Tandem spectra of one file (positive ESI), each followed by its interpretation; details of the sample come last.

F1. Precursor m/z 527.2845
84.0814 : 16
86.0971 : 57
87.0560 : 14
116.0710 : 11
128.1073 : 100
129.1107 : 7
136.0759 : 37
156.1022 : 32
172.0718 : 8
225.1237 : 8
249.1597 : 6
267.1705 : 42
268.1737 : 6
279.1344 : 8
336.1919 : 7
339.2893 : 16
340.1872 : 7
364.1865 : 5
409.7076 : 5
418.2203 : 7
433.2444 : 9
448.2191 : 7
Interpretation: By mass alone: 87.0560 C3H7N2O+, 86.0971 C5H12N+, 84.0814 C5H10N+. Possible markers: 86.0971 (leucine or isoleucine immonium), 84.0814 (lysine or pipecolate immonium). No formula scored well. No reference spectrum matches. RT 636 s.

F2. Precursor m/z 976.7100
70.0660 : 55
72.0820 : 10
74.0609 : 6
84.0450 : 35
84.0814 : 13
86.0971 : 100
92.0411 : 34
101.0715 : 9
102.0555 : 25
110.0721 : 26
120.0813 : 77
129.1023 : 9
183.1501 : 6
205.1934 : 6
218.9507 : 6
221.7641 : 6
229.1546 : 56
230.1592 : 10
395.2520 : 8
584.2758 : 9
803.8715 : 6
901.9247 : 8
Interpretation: By mass alone: 120.0813 C8H10N+, 86.0971 C5H12N+, 70.0660 C4H8N+. Possible markers: 120.0813 (phenylalanine immonium), 86.0971 (leucine or isoleucine immonium), 70.0660 (proline immonium). No formula scored well. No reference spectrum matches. RT 631 s.

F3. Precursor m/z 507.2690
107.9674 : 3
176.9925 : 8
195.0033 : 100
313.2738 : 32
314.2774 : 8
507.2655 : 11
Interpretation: Probably LPG 16:0, C22H45O9P, as [M+Na]+. Confidence 0.88. RT 648 s.

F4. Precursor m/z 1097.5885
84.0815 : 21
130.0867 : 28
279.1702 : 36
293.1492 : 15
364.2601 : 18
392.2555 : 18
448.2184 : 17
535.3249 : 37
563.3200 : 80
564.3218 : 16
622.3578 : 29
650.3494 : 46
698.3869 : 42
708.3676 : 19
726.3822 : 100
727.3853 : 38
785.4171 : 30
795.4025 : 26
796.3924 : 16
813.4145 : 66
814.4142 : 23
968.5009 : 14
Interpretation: By mass alone: 84.0815 C5H10N+. Possible markers: 84.0815 (lysine or pipecolate immonium). No formula scored well. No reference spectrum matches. RT 639 s.

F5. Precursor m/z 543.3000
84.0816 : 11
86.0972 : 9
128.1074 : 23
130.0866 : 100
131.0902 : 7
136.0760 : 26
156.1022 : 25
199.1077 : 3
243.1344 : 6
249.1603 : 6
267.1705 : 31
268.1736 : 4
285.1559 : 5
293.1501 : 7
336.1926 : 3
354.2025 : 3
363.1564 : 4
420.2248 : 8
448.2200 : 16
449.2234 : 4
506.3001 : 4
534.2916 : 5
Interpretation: By mass alone: 86.0972 C5H12N+, 84.0816 C5H10N+. No formula scored well. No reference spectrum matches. RT 637 s.

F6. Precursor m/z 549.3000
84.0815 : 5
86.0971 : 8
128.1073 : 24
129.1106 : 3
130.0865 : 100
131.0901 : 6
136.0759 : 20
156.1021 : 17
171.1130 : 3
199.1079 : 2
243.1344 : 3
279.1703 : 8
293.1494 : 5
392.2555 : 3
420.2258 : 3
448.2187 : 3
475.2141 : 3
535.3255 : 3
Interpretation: By mass alone: 86.0971 C5H12N+, 84.0815 C5H10N+. Candidate ion formulas, none certain: C29H45N2O6S+ (94% of fragment height). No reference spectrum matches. RT 639 s.

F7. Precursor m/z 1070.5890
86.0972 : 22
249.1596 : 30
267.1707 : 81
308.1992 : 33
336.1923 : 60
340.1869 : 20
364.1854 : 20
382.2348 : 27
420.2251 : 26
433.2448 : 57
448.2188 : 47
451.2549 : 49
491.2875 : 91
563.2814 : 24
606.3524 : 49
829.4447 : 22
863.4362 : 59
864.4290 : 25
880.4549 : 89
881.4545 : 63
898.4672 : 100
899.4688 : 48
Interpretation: Tentatively Nostopeptolide 1052, CCC(C)C(NC(C)=O)C(=O)NC1COC(=O)C2CCCN2C(=O)C(Cc2ccc(O)cc2)NC(=O)C(CC(N)=O)NC(=O)CNC(=O)C(CC(C)C)NC(=O)CC(=O)C(CC(C)C)NC(=O)C2CC(C)CN2C1=O or a related isomer (C51H76N10O14, [M+NH4]+). Confidence 0.52. RT 644 s.
Chance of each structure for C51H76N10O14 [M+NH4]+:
- Nostopeptolide 1052, CCC(C)C(NC(C)=O)C(=O)NC1COC(=O)C2CCCN2C(=O)C(Cc2ccc(O)cc2)NC(=O)C(CC(N)=O)NC(=O)CNC(=O)C(CC(C)C)NC(=O)CC(=O)C(CC(C)C)NC(=O)C2CC(C)CN2C1=O (0.18)
- none of these (0.82)

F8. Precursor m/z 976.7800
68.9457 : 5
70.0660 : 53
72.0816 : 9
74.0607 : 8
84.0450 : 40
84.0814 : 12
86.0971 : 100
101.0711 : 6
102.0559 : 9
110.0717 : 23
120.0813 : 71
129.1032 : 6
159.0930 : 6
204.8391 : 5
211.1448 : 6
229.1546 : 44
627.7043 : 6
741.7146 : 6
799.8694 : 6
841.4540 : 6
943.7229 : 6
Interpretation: By mass alone: 120.0813 C8H10N+, 86.0971 C5H12N+, 70.0660 C4H8N+. Possible markers: 120.0813 (phenylalanine immonium), 86.0971 (leucine or isoleucine immonium), 70.0660 (proline immonium). No formula scored well. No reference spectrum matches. RT 623 s.

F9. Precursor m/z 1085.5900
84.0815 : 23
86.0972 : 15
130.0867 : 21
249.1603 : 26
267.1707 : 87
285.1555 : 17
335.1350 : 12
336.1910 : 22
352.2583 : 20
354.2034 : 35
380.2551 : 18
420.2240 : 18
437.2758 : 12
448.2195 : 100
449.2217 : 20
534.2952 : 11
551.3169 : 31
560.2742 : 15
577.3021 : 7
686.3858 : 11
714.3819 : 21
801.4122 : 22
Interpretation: By mass alone: 86.0972 C5H12N+, 84.0815 C5H10N+. Possible markers: 84.0815 (lysine or pipecolate immonium). No formula scored well. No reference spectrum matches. RT 631 s.

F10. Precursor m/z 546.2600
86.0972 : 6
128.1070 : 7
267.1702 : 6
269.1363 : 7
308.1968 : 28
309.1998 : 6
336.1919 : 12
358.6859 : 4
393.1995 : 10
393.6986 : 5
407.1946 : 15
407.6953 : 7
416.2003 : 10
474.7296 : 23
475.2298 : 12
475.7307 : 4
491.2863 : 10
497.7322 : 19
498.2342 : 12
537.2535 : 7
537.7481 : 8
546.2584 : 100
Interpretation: By mass alone: 86.0972 C5H12N+. Possible markers: 86.0972 (leucine or isoleucine immonium). No formula scored well. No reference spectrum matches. RT 629 s.

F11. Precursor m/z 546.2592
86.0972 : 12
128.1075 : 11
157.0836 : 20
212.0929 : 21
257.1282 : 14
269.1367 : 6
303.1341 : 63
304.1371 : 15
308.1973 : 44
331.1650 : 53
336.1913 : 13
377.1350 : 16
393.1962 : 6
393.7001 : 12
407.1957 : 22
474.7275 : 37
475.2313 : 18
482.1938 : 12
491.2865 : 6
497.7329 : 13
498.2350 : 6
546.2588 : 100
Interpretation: By mass alone: 86.0972 C5H12N+. Possible markers: 86.0972 (leucine or isoleucine immonium). No formula scored well. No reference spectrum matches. RT 645 s.

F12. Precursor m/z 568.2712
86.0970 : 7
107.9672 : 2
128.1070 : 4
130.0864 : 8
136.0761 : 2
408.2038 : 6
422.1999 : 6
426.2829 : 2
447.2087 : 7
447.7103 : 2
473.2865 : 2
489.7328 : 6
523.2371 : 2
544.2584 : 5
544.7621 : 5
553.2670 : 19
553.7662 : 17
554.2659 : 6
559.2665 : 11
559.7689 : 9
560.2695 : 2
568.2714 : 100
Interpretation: By mass alone: 86.0970 C5H12N+. Possible markers: 86.0970 (leucine or isoleucine immonium). No formula scored well. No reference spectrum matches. RT 642 s.

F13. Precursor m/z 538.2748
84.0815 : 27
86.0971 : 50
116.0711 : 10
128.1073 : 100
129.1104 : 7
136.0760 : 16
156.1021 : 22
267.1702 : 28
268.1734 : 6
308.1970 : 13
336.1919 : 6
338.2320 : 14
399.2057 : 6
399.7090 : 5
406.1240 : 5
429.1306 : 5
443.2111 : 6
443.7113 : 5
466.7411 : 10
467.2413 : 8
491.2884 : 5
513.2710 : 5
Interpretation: By mass alone: 116.0711 C5H10NO2+, 86.0971 C5H12N+, 84.0815 C5H10N+. Possible markers: 86.0971 (leucine or isoleucine immonium), 84.0815 (lysine or pipecolate immonium). No formula scored well. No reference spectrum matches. RT 632 s.

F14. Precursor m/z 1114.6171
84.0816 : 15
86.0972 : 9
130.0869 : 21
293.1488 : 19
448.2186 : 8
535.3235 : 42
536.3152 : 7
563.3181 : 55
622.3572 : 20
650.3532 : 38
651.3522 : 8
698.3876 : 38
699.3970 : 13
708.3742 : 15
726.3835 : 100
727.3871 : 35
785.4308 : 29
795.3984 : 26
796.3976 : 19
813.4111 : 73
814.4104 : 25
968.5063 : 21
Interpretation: By mass alone: 86.0972 C5H12N+, 84.0816 C5H10N+. Possible markers: 84.0816 (lysine or pipecolate immonium). No formula scored well. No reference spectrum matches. RT 642 s.

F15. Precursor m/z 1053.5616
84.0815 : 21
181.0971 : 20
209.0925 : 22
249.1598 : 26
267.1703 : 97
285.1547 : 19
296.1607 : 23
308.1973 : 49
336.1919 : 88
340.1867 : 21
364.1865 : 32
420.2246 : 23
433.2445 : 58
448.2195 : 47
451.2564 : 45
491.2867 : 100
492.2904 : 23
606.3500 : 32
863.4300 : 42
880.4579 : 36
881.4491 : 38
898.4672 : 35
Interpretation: Tentatively Nostopeptolide 1052, CCC(C)C(NC(C)=O)C(=O)NC1COC(=O)C2CCCN2C(=O)C(Cc2ccc(O)cc2)NC(=O)C(CC(N)=O)NC(=O)CNC(=O)C(CC(C)C)NC(=O)CC(=O)C(CC(C)C)NC(=O)C2CC(C)CN2C1=O or a related isomer (C51H76N10O14, [M+H]+). Class: Peptidomimetics. Confidence 0.52. RT 641 s.
Chance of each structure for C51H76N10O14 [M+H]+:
- Nostopeptolide 1052, CCC(C)C(NC(C)=O)C(=O)NC1COC(=O)C2CCCN2C(=O)C(Cc2ccc(O)cc2)NC(=O)C(CC(N)=O)NC(=O)CNC(=O)C(CC(C)C)NC(=O)CC(=O)C(CC(C)C)NC(=O)C2CC(C)CN2C1=O (0.41)
- none of these (0.59)

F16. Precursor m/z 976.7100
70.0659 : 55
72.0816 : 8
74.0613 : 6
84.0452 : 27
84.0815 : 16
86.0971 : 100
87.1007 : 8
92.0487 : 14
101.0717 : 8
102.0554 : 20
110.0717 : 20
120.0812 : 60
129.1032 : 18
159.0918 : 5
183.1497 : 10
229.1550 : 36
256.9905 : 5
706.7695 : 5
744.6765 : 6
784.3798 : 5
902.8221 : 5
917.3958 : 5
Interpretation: By mass alone: 120.0812 C8H10N+, 86.0971 C5H12N+, 70.0659 C4H8N+. Possible markers: 120.0812 (phenylalanine immonium), 86.0971 (leucine or isoleucine immonium), 70.0659 (proline immonium). No formula scored well. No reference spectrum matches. RT 620 s.

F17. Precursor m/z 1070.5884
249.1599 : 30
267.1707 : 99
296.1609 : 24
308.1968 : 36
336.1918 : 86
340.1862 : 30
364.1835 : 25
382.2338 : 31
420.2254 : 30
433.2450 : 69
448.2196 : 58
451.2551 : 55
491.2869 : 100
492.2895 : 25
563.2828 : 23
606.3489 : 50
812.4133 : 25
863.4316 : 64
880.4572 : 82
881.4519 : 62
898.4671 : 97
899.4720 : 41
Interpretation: Tentatively Nostopeptolide 1052, CCC(C)C(NC(C)=O)C(=O)NC1COC(=O)C2CCCN2C(=O)C(Cc2ccc(O)cc2)NC(=O)C(CC(N)=O)NC(=O)CNC(=O)C(CC(C)C)NC(=O)CC(=O)C(CC(C)C)NC(=O)C2CC(C)CN2C1=O or a related isomer (C51H76N10O14, [M+NH4]+). Confidence 0.52. RT 629 s.
Chance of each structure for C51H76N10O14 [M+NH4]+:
- Nostopeptolide 1052, CCC(C)C(NC(C)=O)C(=O)NC1COC(=O)C2CCCN2C(=O)C(Cc2ccc(O)cc2)NC(=O)C(CC(N)=O)NC(=O)CNC(=O)C(CC(C)C)NC(=O)CC(=O)C(CC(C)C)NC(=O)C2CC(C)CN2C1=O (0.18)
- none of these (0.82)

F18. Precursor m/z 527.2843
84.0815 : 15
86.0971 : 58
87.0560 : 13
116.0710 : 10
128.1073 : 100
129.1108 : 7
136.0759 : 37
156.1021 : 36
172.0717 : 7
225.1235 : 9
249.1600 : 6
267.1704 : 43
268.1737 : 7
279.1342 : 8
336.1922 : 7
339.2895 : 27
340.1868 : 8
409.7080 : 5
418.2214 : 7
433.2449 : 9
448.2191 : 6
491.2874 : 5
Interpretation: By mass alone: 87.0560 C3H7N2O+, 86.0971 C5H12N+, 84.0815 C5H10N+. Possible markers: 86.0971 (leucine or isoleucine immonium), 84.0815 (lysine or pipecolate immonium). No formula scored well. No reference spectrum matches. RT 629 s.

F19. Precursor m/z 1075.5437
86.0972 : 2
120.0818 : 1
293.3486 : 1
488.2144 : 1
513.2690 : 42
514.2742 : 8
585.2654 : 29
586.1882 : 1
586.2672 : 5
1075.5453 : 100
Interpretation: Best ion formula, uncertain: C51H76N10NaO14+. This ion alone may not settle the call. RT 643 s.

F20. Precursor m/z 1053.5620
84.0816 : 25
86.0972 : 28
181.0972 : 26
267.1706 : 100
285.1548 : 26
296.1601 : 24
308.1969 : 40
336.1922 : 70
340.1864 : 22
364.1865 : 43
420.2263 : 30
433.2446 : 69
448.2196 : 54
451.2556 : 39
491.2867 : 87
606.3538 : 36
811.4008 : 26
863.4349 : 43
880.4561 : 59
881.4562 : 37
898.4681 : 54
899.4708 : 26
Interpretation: Tentatively Nostopeptolide 1052, CCC(C)C(NC(C)=O)C(=O)NC1COC(=O)C2CCCN2C(=O)C(Cc2ccc(O)cc2)NC(=O)C(CC(N)=O)NC(=O)CNC(=O)C(CC(C)C)NC(=O)CC(=O)C(CC(C)C)NC(=O)C2CC(C)CN2C1=O or a related isomer (C51H76N10O14, [M+H]+). Confidence 0.52. RT 648 s.
Chance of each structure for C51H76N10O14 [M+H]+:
- Nostopeptolide 1052, CCC(C)C(NC(C)=O)C(=O)NC1COC(=O)C2CCCN2C(=O)C(Cc2ccc(O)cc2)NC(=O)C(CC(N)=O)NC(=O)CNC(=O)C(CC(C)C)NC(=O)CC(=O)C(CC(C)C)NC(=O)C2CC(C)CN2C1=O (0.41)
- none of these (0.59)

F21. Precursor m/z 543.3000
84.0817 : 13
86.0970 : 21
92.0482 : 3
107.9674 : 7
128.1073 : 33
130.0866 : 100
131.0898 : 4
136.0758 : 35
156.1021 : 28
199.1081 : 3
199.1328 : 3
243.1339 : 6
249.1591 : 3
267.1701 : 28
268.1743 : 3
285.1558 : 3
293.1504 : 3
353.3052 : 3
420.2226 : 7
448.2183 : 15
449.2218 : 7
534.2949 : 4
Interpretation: By mass alone: 86.0970 C5H12N+, 84.0817 C5H10N+. Possible markers: 86.0970 (leucine or isoleucine immonium). No formula scored well. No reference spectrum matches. RT 644 s.

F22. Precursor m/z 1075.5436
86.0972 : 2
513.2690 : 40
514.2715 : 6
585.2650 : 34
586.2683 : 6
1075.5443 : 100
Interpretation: Best ion formula, uncertain: C51H76N10NaO14+. This ion alone may not settle the call. RT 629 s.

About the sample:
Species: Nostoc punctiforme
MS platform: Q Exactive
Preparation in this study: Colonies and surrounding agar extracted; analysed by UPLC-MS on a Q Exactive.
This injection: genotype: pks2 knockout; strain: ATCC 29133 (PCC 73102); extract: colony and surrounding agar
Project: Nostoc punctiforme ATCC 29133
